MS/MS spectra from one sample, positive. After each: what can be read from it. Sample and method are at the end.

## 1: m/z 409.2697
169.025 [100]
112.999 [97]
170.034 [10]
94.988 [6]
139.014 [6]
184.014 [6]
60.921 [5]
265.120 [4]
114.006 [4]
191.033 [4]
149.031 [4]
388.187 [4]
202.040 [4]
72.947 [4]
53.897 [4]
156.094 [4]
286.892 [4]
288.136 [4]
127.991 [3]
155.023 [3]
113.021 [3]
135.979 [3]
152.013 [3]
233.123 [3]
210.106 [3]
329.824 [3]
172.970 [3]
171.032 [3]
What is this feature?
Tentative formulas, best first: C20H42O6P+, score 0.26. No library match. Retention 625 s.

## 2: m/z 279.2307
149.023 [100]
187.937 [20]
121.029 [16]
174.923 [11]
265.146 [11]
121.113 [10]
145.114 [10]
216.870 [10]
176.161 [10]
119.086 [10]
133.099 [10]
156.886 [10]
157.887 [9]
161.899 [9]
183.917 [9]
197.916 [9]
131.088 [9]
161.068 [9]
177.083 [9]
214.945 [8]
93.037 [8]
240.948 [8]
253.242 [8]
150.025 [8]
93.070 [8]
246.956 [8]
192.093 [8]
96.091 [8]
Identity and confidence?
Ion formula C18H31O2+; adduct and structure open. A better scan would help confirm this. Some main peaks are unassigned, so the spectrum may be mixed. Retention 630 s.

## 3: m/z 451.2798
339.289 [100] "C21H39O3+ (CH5O4P lost)"
169.025 [93] "C4H10O5P+"
113.000 [59] "CH6O4P+"
340.292 [23]
187.036 [12] "C4H12O6P+"
135.116 [8] "C10H15+"
265.251 [5] "C18H33O+ (C4H11O6P lost)"
149.131 [5] "C11H17+"
170.028 [4]
95.085 [4] "C7H11+"
247.242 [4] "C18H31+"
97.100 [4]
341.298 [3]
121.101 [3]
109.101 [3]
107.086 [3]
163.148 [2]
139.111 [2]
136.119 [2]
94.991 [1]
111.116 [1]
114.001 [1]
266.253 [1]
337.277 [1]
97.064 [1]
153.125 [1]
139.016 [1]
167.140 [1]
Identity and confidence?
Tentatively CCCCCCCCC=CCCCCCCCC(=O)OCC(O)COP(=O)(O)OC or a related isomer (C22H43O7P, [M+H]+). Class: Glycerophospholipids. Estimated probability 0.53. Retention 609 s.
Structure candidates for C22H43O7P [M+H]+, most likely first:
  CCCCCCCCC=CCCCCCCCC(=O)OCC(O)COP(=O)(O)OC 53%
  CCCCCCCCC=CCCCCCCCC(=O)OC(CO)COP(=O)(O)OC 8%
  other 39%

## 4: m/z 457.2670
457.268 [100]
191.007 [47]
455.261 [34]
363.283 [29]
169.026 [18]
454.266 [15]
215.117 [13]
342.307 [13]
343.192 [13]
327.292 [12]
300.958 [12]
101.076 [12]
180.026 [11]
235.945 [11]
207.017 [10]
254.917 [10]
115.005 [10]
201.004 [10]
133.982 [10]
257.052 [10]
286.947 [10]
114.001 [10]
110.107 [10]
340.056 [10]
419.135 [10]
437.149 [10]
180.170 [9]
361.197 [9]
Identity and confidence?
Tentative composition C22H43NaO6P+. Another ion of the same compound would help confirm this. Retention 652 s.

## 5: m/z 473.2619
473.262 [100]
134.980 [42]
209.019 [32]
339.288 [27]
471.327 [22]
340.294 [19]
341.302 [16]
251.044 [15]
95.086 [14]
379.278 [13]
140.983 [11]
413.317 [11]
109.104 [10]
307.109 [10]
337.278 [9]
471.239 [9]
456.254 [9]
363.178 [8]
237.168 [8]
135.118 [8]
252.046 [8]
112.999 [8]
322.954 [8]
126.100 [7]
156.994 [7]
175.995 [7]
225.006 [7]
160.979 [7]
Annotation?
Tentative composition C22H43NaO7P+. A better scan would help confirm this. Retention 636 s.

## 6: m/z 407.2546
169.025 [100] "C4H10O5P+"
112.999 [81] "CH6O4P+"
151.017 [17]
99.078 [7]
102.861 [7]
181.057 [7]
149.024 [7] "C8H5O3+"
297.273 [7]
300.145 [7]
137.010 [7]
211.225 [6]
345.888 [6]
255.085 [6]
153.000 [6]
196.927 [6]
217.148 [6]
325.269 [6]
403.112 [6]
405.248 [6]
229.074 [6]
200.990 [6]
211.968 [5]
128.000 [5]
86.899 [5]
170.992 [5]
215.041 [5]
253.084 [5] "C9H18O6P+ (C11H22 lost)"
274.099 [5]
What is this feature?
Tentative composition C20H40O6P+. Another ion of the same compound would help confirm this. Estimated probability 0.63. Retention 618 s.

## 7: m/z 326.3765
326.377 [100] "C22H48N+ (precursor)"
186.222 [25] "C12H28N+ (C10H20 lost)"
187.221 [5]
184.206 [4] "C12H26N+ (C10H22 lost)"
320.885 [2]
292.882 [2]
104.058 [1]
162.139 [1]
210.882 [1]
240.877 [1]
308.299 [1]
217.963 [1]
245.880 [1]
153.123 [1]
200.897 [1]
242.843 [1]
310.282 [1]
109.097 [1]
123.116 [1]
230.855 [1]
253.996 [1]
220.751 [1]
167.086 [1]
256.167 [1]
125.098 [1]
315.934 [1]
224.149 [1]
228.929 [1]
Which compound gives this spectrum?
Tentatively Didecyl-dimethylammonium, CCCCCCCCCC[N+](C)(C)CCCCCCCCCC or a related isomer (C22H48N, [M]+). Class: Organonitrogen compounds. Estimated probability 0.58. Retention 608 s.
Structure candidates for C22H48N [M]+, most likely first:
  Didecyl-dimethylammonium, CCCCCCCCCC[N+](C)(C)CCCCCCCCCC 58%
  other 42%

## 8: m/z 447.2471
339.286 [100] "C19H40NaO3+ (CHO4P lost)"
169.026 [56]
112.999 [48]
447.249 [22] "C20H41NaO7P+ (precursor)"
95.083 [12]
313.274 [9] "C19H37O3+ (CH4NaO4P lost)"
121.101 [7] "C9H13+"
187.034 [7]
163.145 [7]
209.018 [6] "C4H11NaO6P+"
134.981 [6] "CH5NaO4P+"
353.266 [5] "C19H38NaO4+ (CH3O3P lost)"
206.983 [5]
135.119 [5]
168.980 [4]
97.066 [4]
117.069 [4] "C9H9+"
340.290 [4]
52.015 [4]
97.101 [4] "C7H13+"
154.015 [4]
338.278 [4]
153.126 [4]
173.127 [4]
137.923 [4]
257.250 [4]
80.973 [4]
158.968 [4]
What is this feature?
Tentative composition C20H41NaO7P+. Another ion of the same compound would help confirm this. Estimated probability 0.59. Retention 617 s.

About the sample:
Sample origin: Homo sapiens
MS platform: maXis
Method: aqueous extract, maXis
Material: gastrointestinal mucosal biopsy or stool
Dataset: Human dataset
